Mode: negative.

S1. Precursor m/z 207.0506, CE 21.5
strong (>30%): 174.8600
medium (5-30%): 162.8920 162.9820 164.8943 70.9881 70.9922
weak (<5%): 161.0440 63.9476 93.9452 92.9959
Likely inorganic or metal-containing ion. The spectrum may be mixed. Observed at 26.4 min.

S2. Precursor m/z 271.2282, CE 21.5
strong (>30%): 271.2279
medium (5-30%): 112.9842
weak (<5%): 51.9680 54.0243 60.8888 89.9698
Best ion formula, uncertain: C16H31O3-. The spectrum may be mixed. Observed at 26.4 min.

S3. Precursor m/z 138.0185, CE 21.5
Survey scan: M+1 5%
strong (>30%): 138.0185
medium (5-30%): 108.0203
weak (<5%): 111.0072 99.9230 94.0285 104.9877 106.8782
Likely inorganic or metal-containing ion. A better scan would help confirm this. Observed at 26.3 min.

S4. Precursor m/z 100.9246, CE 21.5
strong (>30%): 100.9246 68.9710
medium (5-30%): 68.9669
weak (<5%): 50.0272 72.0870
Likely inorganic or metal-containing ion. The spectrum may be mixed. Observed at 26.4 min.

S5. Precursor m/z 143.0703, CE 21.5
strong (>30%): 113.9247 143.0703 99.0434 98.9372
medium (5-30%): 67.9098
Likely inorganic or metal-containing ion. A better scan would help confirm this. The spectrum may be mixed. Observed at 26.3 min.

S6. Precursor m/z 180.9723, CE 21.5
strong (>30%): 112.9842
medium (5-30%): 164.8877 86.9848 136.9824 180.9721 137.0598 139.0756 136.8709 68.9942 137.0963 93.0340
Likely inorganic or metal-containing ion. The spectrum may be mixed. Observed at 26.4 min.

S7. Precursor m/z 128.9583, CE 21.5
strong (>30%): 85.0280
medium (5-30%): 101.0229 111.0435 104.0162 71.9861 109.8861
Likely inorganic or metal-containing ion. A better scan would help confirm this. The spectrum may be mixed. Observed at 26.4 min.

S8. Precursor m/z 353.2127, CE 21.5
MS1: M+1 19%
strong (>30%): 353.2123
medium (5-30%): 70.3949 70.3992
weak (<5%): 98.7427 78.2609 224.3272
Best ion formula, uncertain: C23H29O3-. A better scan would help confirm this. Observed at 26.3 min.

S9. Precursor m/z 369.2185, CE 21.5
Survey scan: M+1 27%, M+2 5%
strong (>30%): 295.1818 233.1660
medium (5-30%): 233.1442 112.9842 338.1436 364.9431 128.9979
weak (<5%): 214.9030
Best ion formula, uncertain: C22H29N2O3-. A better scan would help confirm this. Observed at 26.3 min.
Peak formulas, by exact mass: 233.1660: C14H21N2O-; 295.1818: C19H23N2O- loss of C3H6O2

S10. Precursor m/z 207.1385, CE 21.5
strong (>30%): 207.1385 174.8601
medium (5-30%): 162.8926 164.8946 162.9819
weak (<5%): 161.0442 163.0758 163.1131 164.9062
Likely inorganic or metal-containing ion. The spectrum may be mixed. Observed at 26.4 min.

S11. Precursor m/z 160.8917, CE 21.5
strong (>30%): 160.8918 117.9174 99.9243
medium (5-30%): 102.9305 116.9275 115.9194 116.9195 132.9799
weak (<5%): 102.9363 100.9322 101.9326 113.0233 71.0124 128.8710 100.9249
Likely inorganic or metal-containing ion. The spectrum may be mixed. Observed at 26.4 min.

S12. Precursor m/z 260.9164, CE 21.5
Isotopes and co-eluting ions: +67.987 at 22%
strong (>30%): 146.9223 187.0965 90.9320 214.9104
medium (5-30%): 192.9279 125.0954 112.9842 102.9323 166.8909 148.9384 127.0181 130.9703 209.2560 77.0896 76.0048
Likely inorganic or metal-containing ion. Observed at 26.3 min.

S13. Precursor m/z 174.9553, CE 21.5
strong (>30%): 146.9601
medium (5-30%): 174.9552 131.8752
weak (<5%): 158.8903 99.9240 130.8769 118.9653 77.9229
Likely inorganic or metal-containing ion. Observed at 26.4 min.

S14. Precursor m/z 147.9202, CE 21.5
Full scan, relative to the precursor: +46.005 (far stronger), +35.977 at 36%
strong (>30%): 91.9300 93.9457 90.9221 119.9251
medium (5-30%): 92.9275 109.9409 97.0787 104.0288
Likely inorganic or metal-containing ion. Observed at 26.3 min.

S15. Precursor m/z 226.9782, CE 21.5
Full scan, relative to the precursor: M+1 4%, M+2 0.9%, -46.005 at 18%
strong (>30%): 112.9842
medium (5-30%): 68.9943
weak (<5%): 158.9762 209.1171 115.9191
Likely inorganic or metal-containing ion. A better scan would help confirm this. Observed at 26.4 min.

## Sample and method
Source: Solanum lycopersicum
Mass spectrometer: Thermo Q Exactive Plus Orbitrap
Extract: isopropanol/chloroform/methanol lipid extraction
Material: roots
Treatment: hypoxia (48 h waterlogging)
Strain: Moneymaker
Method: C30 reversed phase, negative mode
Run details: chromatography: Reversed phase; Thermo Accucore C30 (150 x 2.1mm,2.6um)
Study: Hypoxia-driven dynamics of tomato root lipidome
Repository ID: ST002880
